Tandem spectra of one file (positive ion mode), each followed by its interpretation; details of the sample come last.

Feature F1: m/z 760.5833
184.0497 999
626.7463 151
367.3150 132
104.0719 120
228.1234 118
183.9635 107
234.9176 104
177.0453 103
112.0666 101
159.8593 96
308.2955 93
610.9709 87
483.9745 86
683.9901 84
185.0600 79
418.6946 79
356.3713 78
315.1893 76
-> Ion formula probably C42H83NO8P+. (p = 0.83). Retention 7.9 min.
Fragment ions: 308.2955 = C20H38NO+; 228.1234 = C11H18NO4+; 185.0600 = C12H9O2+; 183.9635 = C2H3NO7P+

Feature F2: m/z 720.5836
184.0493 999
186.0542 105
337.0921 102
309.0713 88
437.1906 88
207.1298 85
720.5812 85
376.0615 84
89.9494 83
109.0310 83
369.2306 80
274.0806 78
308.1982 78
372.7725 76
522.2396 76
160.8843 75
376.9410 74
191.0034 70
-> Ion formula probably C40H83NO7P+. This scan alone may not settle the call. (p = 0.72). Retention 5.2 min.
Fragment ions: 308.1982 = C14H31NO4P+

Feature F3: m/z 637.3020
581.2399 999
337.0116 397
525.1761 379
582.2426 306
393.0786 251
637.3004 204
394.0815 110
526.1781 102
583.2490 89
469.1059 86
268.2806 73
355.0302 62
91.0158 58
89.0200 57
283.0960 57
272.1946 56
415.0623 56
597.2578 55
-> Neutral losses: C4H8 to 581.2399. No formula scored well. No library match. Retention 6.7 min.

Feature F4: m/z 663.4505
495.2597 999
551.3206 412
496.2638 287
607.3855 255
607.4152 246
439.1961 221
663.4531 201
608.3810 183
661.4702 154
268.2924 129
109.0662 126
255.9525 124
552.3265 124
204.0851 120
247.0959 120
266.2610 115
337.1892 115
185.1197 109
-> Ion formula probably C42H64O4P+. Some main peaks are unassigned, so the spectrum may be mixed. Retention 7.1 min.

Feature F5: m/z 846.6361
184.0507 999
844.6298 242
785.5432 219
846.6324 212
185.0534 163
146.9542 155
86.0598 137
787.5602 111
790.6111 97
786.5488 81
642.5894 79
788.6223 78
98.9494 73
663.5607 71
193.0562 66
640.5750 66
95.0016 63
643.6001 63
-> Neutral losses: C3H9N to 787.5602. Small ions: 86.0598 C4H8NO+. No formula scored well. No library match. Retention 6.6 min.

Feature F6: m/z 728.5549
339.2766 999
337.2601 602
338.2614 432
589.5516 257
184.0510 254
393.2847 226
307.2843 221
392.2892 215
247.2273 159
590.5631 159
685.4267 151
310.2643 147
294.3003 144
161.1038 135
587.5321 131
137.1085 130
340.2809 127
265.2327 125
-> No formula scored well. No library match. Retention 7.1 min.

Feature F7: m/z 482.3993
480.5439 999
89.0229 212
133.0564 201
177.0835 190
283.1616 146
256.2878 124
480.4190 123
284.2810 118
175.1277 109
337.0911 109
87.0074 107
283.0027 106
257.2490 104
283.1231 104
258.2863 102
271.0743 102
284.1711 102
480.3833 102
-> Small ions: 89.0229 C3H5O3+, 87.0074 C3H3O3+. No formula scored well. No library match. Retention 6.5 min.

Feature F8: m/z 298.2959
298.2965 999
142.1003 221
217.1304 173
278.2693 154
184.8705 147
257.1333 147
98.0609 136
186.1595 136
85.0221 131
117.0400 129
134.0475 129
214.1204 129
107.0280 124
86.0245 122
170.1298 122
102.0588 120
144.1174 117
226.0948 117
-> Small ions: 98.0609 C5H8NO+, 86.0245 C3H4NO2+. No formula scored well. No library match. Retention 7.2 min.

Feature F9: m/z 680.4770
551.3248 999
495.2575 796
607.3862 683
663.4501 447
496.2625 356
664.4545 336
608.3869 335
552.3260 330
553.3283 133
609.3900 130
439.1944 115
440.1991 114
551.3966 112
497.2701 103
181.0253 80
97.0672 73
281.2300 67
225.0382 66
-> Ion formula probably C42H67NO4P+. Retention 7.1 min.

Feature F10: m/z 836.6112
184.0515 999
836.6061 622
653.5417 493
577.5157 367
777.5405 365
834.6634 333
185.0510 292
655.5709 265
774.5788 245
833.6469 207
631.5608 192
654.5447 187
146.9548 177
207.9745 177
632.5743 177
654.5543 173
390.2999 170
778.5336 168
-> Neutral losses: C3H9N to 777.5405. No formula scored well. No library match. Retention 6.1 min.

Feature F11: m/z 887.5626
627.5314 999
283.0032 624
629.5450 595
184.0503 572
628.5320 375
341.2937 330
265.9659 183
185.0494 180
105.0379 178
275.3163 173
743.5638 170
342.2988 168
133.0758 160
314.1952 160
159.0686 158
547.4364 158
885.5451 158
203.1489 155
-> A weak lead: PI 38:4, C47H83O13P, [M+H]+. (p = 0.65). Retention 6.3 min.
Fragment ions: 743.5638 = C42H79O10+ loss of C5H5O3P; 627.5314 = C41H71O4+; 547.4364 = C34H59O5+

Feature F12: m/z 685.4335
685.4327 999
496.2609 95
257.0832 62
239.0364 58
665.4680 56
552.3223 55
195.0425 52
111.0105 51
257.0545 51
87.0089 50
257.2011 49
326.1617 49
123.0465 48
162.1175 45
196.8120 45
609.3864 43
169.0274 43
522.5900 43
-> Ion formula probably C42H63NaO4P+. This ion alone may not settle the call. Retention 7.0 min.

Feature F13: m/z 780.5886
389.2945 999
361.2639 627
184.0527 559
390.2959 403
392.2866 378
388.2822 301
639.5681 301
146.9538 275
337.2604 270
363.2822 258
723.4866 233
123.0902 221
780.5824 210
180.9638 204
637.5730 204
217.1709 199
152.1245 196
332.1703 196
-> A weak lead: PE O-40:5, C45H82NO7P, [M+H]+. Retention 7.8 min.

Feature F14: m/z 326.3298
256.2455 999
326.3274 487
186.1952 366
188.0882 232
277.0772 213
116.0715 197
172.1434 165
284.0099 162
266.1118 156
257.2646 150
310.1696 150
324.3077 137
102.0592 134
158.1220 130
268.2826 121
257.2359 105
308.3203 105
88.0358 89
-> Neutral losses: H2O to 308.3203. Small ions: 116.0715 C5H10NO2+. No formula scored well. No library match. Retention 7.3 min.

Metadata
Organism: Homo sapiens
MS platform: maXis
Sample: method: C18 reversed-phase, positive ESI, maXis qTOF; material: mouth rinse
Data set: Cross Sectional CF Sputum Samples
Keywords: cystic fibrosis, sputum
MassIVE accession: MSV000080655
